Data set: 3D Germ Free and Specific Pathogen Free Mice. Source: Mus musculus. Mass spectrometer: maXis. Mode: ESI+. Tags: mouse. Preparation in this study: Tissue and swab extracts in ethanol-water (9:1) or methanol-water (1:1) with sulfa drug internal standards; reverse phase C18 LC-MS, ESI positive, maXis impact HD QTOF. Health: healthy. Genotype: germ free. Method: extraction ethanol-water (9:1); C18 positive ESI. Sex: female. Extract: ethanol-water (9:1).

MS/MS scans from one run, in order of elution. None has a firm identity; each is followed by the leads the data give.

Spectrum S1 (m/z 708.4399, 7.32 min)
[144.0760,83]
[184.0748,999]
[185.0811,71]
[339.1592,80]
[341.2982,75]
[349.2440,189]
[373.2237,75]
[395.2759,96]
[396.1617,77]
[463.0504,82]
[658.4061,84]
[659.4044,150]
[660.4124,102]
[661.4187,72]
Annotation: Fragments with one fitting formula: 144.0760 C5H10N3O2+. No formula scored well. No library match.

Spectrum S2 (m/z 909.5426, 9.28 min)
[184.0750,188]
[197.0830,191]
[283.0185,999] (C6H13NaO9P+)
[305.9997,257]
[341.3084,230]
[381.2950,260]
[505.4177,199]
[515.2790,199] (C26H44O8P+)
[538.3918,277]
[628.5386,327]
[629.5328,188]
[649.5197,249]
[836.5291,196]
[909.5446,329] (precursor)
Annotation: Likely the lipid PI 38:4 (C47H83O13P, [M+Na]+). A better scan would help confirm this. Estimated probability 0.70.

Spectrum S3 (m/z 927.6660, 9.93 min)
[107.9708,52]
[268.0279,63]
[305.9901,97]
[379.0667,65] (C17H15O10+)
[413.2620,174]
[416.9279,65]
[509.4909,53] (C33H65O3+)
[537.3900,999] (C30H53N2O6+)
[538.3945,513] (C27H56NO9+)
[539.3883,114] (C26H55N2O9+)
[663.2681,53]
[855.7345,55]
[923.0202,84]
[925.6229,73]
Annotation: Best ion formula, uncertain: C54H91N2O10+. Estimated probability 0.57.

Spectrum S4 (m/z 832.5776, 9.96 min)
[184.0749,999] (C12H10NO+)
[185.0768,51]
[186.0822,50]
[252.8788,50]
[319.2189,83]
[320.2675,51]
[649.5127,76]
[651.5208,109]
[773.5090,72] (C43H75NaO8P+ (loss of C3H9N))
[774.5198,79]
[828.5558,72]
[830.5227,51]
[830.5627,95]
[832.5818,115] (precursor)
Annotation: Best ion formula, uncertain: C46H84NNaO8P+. Likely class: Glycerophospholipids. This ion alone may not settle the call. Estimated probability 0.88.

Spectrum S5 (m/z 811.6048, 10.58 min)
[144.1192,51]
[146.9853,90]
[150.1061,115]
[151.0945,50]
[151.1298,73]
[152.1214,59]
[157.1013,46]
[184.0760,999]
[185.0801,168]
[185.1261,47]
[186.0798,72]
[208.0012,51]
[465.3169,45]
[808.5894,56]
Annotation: Best ion formula, uncertain: C46H85NO8P+. What was isolated is the M+1 isotope of that ion. Estimated probability 0.68.

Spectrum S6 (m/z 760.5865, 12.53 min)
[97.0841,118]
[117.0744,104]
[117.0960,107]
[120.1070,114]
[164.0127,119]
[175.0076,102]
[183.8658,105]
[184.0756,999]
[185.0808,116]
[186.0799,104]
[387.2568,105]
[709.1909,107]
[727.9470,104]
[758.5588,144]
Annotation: Likely the lipid PC 34:1 (C42H82NO8P, [M+H]+).

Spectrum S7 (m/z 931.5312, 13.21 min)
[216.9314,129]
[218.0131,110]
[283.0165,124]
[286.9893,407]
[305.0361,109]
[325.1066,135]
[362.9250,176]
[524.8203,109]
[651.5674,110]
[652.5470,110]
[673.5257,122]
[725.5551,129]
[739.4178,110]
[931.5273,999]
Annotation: Likely the lipid PI 40:7 (C49H81O13P, [M+Na]+). Estimated probability 0.75.
